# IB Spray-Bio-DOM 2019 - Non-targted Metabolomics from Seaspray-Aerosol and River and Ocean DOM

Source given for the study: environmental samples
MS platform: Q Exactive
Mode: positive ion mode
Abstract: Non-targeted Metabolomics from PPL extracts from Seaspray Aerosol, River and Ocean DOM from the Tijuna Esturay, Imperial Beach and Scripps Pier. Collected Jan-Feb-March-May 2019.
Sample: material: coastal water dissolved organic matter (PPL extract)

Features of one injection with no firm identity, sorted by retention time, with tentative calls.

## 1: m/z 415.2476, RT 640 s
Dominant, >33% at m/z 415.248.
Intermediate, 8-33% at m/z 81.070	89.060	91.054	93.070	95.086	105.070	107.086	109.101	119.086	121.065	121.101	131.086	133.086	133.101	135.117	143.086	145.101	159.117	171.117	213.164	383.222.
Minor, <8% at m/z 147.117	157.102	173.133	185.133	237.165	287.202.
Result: Ion formula C25H35O5+; adduct and structure open. This scan alone may not settle the call. Confidence 0.97.
Peak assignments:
- 81.070: C6H9+
- 91.054: C7H7+
- 93.070: C7H9+
- 95.086: C7H11+
- 105.070: C8H9+
- 107.086: C8H11+
- 109.101: C8H13+
- 119.086: C9H11+
- 121.065: C8H9O+
- 121.101: C9H13+
- 131.086: C10H11+
- 133.101: C10H13+
- 135.117: C10H15+
- 143.086: C11H11+
- 145.101: C11H13+
- 147.117: C11H15+
- 157.102: C12H13+
- 159.117: C12H15+
- 171.117: C13H15+
- 173.133: C13H17+
- 185.133: C14H17+
- 213.164: C16H21+
- 237.165: C18H21+ (loss of C7H14O5)
- 287.202: C19H27O2+ (loss of C6H8O3)
- 383.222: C24H31O4+ (loss of CH4O)
- 415.248: precursor

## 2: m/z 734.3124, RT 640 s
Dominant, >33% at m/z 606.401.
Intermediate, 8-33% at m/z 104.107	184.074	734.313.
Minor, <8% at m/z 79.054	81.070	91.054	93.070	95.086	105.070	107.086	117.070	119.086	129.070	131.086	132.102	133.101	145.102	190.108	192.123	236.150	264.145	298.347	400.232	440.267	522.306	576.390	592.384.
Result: Fragments with one fitting formula: 105.070 C8H9+, 104.107 C5H14NO+, 93.070 C7H9+, 91.054 C7H7+, 79.054 C6H7+.

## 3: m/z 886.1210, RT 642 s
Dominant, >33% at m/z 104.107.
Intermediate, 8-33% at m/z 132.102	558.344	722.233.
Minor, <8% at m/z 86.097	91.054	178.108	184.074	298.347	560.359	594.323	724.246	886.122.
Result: Fragments with one fitting formula: 132.102 C6H14NO2+, 104.107 C5H14NO+. Commonly read as 104.107 (choline), though other structures fit.

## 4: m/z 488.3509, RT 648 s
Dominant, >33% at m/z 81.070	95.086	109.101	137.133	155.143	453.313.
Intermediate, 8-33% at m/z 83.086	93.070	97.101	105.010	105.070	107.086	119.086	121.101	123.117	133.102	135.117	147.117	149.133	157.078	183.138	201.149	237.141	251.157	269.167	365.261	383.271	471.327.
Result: Precursor loses H2O + NH3 to 453.313. Fragments with one fitting formula: 155.143 C10H19O+, 149.133 C11H17+, 147.117 C11H15+, 137.133 C10H17+, 135.117 C10H15+, 133.102 C10H13+, 123.117 C9H15+, 121.101 C9H13+, 119.086 C9H11+, 109.101 C8H13+, 107.086 C8H11+, 105.070 C8H9+, 97.101 C7H13+, 95.086 C7H11+, 93.070 C7H9+, 83.086 C6H11+, 81.070 C6H9+. Formula candidates: C27H51ClNO4+ (96% of fragment height).

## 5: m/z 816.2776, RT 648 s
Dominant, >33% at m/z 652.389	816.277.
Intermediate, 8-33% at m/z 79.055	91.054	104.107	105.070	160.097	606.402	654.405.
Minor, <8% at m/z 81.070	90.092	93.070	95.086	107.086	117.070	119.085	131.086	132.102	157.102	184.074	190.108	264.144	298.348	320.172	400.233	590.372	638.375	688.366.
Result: Fragments with one fitting formula: 160.097 C7H14NO3+, 132.102 C6H14NO2+, 131.086 C10H11+, 119.085 C9H11+, 117.070 C9H9+, 105.070 C8H9+, 104.107 C5H14NO+, 93.070 C7H9+, 91.054 C7H7+, 81.070 C6H9+, 79.055 C6H7+.

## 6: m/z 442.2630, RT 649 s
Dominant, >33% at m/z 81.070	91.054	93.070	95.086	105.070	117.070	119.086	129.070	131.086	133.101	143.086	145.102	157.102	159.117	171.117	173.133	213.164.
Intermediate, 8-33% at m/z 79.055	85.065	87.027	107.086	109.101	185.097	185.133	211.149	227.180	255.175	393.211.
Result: Likely formula C23H36O5S ([M+NH4]+, ion C23H40NO5S+). Confidence 0.73.
Peak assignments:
- 79.055: C6H7+
- 81.070: C6H9+
- 85.065: C5H9O+
- 87.027: C4H7S+
- 91.054: C7H7+
- 93.070: C7H9+
- 95.086: C7H11+
- 105.070: C8H9+
- 107.086: C8H11+
- 109.101: C8H13+
- 117.070: C9H9+
- 119.086: C9H11+
- 129.070: C10H9+
- 131.086: C10H11+
- 133.101: C10H13+
- 143.086: C11H11+
- 145.102: C11H13+
- 157.102: C12H13+
- 159.117: C12H15+
- 171.117: C13H15+
- 173.133: C13H17+
- 185.097: C13H13O+
- 185.133: C14H17+
- 211.149: C16H19+
- 213.164: C16H21+
- 227.180: C17H23+
- 393.211: C22H33O4S+ (loss of CH7NO)

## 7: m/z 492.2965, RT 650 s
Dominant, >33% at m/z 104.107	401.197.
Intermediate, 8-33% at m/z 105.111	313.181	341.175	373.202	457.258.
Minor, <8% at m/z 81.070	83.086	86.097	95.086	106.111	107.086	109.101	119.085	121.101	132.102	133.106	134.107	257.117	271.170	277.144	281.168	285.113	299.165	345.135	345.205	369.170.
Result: Tentative composition C27H42NO7+. Much of the strong signal is not assigned to this ion.

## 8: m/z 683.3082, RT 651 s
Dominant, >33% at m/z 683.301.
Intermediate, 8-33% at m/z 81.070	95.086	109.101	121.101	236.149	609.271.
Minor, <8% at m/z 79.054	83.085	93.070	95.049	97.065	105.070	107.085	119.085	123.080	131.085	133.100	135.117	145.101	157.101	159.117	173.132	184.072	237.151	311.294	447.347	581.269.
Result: Fragments with one fitting formula: 135.117 C10H15+, 119.085 C9H11+, 97.065 C6H9O+, 95.086 C7H11+, 83.085 C6H11+, 81.070 C6H9+, 79.054 C6H7+.

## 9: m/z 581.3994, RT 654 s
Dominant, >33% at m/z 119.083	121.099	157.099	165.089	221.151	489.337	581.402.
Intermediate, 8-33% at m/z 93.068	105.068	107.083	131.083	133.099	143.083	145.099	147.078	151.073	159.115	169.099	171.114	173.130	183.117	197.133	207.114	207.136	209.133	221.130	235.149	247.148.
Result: Tentative composition C40H53O3+. This scan alone may not settle the call. Much of the strong signal is not assigned to this ion.

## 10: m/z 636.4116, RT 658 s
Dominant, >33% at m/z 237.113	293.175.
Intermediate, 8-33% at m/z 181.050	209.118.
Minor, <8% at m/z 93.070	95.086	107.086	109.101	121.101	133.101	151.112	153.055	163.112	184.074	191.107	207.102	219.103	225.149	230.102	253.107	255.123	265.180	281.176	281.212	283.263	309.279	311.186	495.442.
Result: Tentative composition C35H58NO9+. Confidence 0.62.
Peak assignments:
- 181.050: C9H9O4+
- 191.107: C12H15O2+
- 209.118: C12H17O3+
- 237.113: C13H17O4+
- 265.180: C16H25O3+
- 281.212: C17H29O3+
- 283.263: C18H35O2+
- 293.175: C17H25O4+
- 311.186: C17H27O5+

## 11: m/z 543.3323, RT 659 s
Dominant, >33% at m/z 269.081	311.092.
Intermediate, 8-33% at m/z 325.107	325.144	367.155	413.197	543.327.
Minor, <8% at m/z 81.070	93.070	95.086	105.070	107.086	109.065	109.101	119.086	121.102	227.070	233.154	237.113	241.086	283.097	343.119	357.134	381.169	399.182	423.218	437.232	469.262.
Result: Tentative composition C32H47O7+. Another ion of the same compound would help confirm this. Much of the strong signal is not assigned to this ion.

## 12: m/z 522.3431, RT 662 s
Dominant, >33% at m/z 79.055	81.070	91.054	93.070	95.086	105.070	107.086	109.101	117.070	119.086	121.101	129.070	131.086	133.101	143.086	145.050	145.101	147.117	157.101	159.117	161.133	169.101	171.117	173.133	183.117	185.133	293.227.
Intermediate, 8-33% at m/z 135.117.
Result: Likely formula C29H44O7 ([M+NH4]+, ion C29H48NO7+). Confidence 0.90.
Peak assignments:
- 79.055: C6H7+
- 81.070: C6H9+
- 91.054: C7H7+
- 93.070: C7H9+
- 95.086: C7H11+
- 105.070: C8H9+
- 107.086: C8H11+
- 109.101: C8H13+
- 117.070: C9H9+
- 119.086: C9H11+
- 121.101: C9H13+
- 129.070: C10H9+
- 131.086: C10H11+
- 133.101: C10H13+
- 135.117: C10H15+
- 143.086: C11H11+
- 145.050: C6H9O4+
- 145.101: C11H13+
- 147.117: C11H15+
- 157.101: C12H13+
- 159.117: C12H15+
- 161.133: C12H17+
- 169.101: C13H13+
- 171.117: C13H15+
- 173.133: C13H17+
- 183.117: C14H15+
- 185.133: C14H17+

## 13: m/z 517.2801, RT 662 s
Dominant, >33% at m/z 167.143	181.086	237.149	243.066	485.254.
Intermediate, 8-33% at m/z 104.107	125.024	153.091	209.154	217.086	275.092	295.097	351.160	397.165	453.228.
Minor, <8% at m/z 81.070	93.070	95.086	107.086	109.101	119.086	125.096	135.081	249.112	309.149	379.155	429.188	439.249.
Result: Likely formula C29H40O8 ([M+H]+, ion C29H41O8+). Confidence 0.86.
Peak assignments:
- 95.086: C7H11+
- 107.086: C8H11+
- 109.101: C8H13+
- 119.086: C9H11+
- 125.024: C6H5O3+
- 125.096: C8H13O+
- 153.091: C9H13O2+
- 167.143: C11H19O+
- 181.086: C10H13O3+
- 209.154: C13H21O2+
- 217.086: C13H13O3+
- 237.149: C14H21O3+
- 243.066: C14H11O4+
- 275.092: C15H15O5+
- 309.149: C20H21O3+
- 439.249: C27H35O5+ (loss of C2H6O3)
- 453.228: C27H33O6+ (loss of C2H8O2)
- 485.254: C28H37O7+ (loss of CH4O)

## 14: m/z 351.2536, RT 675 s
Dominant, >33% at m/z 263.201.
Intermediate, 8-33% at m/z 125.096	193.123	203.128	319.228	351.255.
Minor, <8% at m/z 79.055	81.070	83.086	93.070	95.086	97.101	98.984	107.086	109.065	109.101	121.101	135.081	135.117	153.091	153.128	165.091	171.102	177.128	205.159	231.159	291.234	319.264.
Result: Likely formula C21H34O4 ([M+H]+, ion C21H35O4+). Confidence 0.88.
Peak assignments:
- 93.070: C7H9+
- 95.086: C7H11+
- 97.101: C7H13+
- 107.086: C8H11+
- 109.101: C8H13+
- 125.096: C8H13O+
- 135.081: C9H11O+
- 135.117: C10H15+
- 165.091: C10H13O2+ (loss of C11H22O2)
- 193.123: C12H17O2+ (loss of C9H18O2)
- 203.128: C10H19O4+ (loss of C11H16)
- 263.201: C17H27O2+ (loss of C4H8O2)
- 319.228: C20H31O3+ (loss of CH4O)
- 351.255: precursor

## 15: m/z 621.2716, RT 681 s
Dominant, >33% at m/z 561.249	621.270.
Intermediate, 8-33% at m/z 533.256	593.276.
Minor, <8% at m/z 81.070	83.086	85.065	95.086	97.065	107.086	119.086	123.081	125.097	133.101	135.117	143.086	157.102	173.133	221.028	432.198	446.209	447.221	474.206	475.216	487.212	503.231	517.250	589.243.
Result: Precursor loses CO to 593.276. Fragments with one fitting formula: 173.133 C13H17+, 157.102 C12H13+, 143.086 C11H11+, 135.117 C10H15+, 133.101 C10H13+, 125.097 C8H13O+, 123.081 C8H11O+, 107.086 C8H11+, 97.065 C6H9O+, 95.086 C7H11+, 85.065 C5H9O+, 83.086 C6H11+, 81.070 C6H9+.
